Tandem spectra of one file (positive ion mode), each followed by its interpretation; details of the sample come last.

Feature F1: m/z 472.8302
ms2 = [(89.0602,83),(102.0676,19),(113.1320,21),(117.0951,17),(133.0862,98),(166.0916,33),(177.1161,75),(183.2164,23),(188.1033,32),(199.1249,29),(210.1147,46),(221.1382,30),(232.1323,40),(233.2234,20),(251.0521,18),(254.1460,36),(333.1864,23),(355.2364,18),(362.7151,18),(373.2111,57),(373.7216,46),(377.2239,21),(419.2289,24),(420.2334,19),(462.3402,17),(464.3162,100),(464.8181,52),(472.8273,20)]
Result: Small ions: 113.1320 C8H17+, 89.0602 C4H9O2+. Eluted at 407 s.

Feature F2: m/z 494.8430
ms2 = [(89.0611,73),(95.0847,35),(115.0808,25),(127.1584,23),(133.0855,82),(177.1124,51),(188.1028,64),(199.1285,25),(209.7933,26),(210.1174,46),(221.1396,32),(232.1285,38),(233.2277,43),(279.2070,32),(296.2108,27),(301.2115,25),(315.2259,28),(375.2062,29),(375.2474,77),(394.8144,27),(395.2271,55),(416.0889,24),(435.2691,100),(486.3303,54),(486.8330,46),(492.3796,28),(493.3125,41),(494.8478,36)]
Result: Small ions: 95.0847 C7H11+. Eluted at 408 s.

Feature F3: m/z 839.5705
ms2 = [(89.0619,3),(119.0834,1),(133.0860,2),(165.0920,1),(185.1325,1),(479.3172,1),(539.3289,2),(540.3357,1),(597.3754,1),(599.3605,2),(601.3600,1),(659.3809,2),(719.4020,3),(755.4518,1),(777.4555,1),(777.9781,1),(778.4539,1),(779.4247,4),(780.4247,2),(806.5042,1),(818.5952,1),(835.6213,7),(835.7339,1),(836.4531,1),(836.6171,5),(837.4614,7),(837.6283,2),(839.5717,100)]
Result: Tentative composition C41H84NaO15+. This ion alone may not settle the call. Eluted at 408 s.

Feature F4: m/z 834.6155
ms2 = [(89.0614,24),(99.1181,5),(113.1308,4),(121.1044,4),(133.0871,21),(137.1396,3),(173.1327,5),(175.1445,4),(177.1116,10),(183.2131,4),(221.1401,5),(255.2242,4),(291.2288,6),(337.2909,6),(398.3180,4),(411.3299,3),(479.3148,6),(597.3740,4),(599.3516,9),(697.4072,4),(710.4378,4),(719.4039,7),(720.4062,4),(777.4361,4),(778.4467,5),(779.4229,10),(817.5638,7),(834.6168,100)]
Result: Tentative composition C41H88NO15+. A better scan would help confirm this. Eluted at 408 s.

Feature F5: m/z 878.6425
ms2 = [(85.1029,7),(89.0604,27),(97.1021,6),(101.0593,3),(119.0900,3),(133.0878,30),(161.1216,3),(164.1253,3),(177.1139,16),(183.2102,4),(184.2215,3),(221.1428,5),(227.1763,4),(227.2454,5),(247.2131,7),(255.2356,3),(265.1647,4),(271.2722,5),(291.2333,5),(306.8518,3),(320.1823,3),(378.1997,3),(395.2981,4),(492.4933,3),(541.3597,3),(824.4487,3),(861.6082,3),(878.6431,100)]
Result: Tentative composition C43H92NO16+. (p = 0.75). Eluted at 408 s.

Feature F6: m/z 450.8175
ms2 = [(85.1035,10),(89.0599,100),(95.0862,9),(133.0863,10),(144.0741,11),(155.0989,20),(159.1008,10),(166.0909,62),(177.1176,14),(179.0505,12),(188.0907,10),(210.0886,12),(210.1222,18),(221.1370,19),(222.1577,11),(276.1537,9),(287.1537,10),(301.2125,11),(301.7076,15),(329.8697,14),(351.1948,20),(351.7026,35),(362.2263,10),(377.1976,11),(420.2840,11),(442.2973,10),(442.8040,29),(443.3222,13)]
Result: Tentative composition C13H10Br3O3+. Much of the strong signal is not assigned to this ion. Eluted at 408 s.

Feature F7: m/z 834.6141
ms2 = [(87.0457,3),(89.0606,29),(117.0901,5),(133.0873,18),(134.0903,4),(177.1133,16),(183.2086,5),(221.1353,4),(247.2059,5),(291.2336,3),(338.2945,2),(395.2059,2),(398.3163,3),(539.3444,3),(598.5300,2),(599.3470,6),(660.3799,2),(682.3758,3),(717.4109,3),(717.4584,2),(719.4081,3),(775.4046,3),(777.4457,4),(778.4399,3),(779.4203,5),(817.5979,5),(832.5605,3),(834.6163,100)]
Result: Tentative composition C41H88NO15+. A better scan would help confirm this. Eluted at 409 s.

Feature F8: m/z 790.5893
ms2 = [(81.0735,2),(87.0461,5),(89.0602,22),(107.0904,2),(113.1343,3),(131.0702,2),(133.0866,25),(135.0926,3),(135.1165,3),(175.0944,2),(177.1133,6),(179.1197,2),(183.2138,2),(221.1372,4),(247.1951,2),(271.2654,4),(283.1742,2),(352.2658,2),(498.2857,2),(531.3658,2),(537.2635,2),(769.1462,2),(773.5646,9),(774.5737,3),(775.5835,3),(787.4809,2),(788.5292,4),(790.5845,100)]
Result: Losses from the precursor: NH3 to 773.5646. Tentative composition C39H84NO14+. (p = 0.58). Eluted at 409 s.

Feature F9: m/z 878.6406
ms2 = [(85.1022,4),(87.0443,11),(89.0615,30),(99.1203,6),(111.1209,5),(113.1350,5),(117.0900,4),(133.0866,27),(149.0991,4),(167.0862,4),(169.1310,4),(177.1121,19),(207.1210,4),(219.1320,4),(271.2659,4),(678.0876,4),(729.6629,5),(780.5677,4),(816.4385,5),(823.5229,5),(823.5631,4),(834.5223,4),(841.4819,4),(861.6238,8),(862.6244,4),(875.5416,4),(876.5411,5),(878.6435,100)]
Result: Tentative composition C43H92NO16+. Eluted at 409 s.

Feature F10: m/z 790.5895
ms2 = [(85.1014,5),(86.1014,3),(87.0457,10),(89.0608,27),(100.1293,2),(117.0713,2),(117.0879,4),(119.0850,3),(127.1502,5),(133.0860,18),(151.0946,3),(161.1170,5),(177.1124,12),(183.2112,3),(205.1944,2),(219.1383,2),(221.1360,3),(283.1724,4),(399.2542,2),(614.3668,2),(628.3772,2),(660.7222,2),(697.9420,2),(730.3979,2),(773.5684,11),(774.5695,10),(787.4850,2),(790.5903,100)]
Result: The ion is C39H84NO14+. A better scan would help confirm this. Eluted at 410 s.

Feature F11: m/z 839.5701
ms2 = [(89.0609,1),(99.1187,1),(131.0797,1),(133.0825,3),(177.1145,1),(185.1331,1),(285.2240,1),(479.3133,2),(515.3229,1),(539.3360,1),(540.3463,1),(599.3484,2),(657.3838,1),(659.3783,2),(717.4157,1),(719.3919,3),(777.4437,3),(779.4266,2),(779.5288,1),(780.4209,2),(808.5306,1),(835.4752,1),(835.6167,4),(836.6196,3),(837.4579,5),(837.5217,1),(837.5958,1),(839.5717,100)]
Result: Tentative composition C41H84NaO15+. This ion alone may not settle the call. Eluted at 410 s.

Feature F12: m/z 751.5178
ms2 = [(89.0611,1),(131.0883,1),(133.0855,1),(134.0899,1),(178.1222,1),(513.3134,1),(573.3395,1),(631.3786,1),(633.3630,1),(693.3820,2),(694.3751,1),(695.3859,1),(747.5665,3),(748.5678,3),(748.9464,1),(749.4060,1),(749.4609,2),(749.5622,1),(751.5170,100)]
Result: Tentative composition C37H76NaO13+. This ion alone may not settle the call. Eluted at 411 s.

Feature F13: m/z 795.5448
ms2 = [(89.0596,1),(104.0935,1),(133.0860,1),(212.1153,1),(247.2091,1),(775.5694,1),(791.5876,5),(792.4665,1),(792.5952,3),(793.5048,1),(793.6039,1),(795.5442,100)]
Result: Tentative composition C39H80NaO14+. This ion alone may not settle the call. Eluted at 411 s.

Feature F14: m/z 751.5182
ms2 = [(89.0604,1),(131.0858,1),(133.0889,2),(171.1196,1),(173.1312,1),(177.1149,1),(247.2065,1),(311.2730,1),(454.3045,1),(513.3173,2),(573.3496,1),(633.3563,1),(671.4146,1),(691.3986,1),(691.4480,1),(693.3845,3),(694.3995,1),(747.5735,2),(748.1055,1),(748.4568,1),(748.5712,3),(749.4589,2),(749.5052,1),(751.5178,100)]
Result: Tentative composition C37H76NaO13+. This ion alone may not settle the call. Eluted at 412 s.

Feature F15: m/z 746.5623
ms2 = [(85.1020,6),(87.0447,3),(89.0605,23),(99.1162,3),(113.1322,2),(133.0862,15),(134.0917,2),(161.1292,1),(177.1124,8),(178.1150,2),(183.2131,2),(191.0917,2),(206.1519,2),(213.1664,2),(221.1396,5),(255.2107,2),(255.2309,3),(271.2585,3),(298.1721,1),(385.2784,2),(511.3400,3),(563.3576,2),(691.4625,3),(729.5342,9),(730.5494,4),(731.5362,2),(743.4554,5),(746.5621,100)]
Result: Losses from the precursor: NH3 to 729.5342. Tentative composition C37H80NO13+. (p = 0.75). Eluted at 412 s.

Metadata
Species: Homo sapiens
Mass spectrometer: maXis
Study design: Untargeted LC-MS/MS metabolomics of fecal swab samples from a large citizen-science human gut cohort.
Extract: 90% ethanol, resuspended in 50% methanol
Clinical group: unhealthy (not otherwise specified)
Material: feces
Data set: AmericanGut3K dataset
Keywords: Fecal
Repository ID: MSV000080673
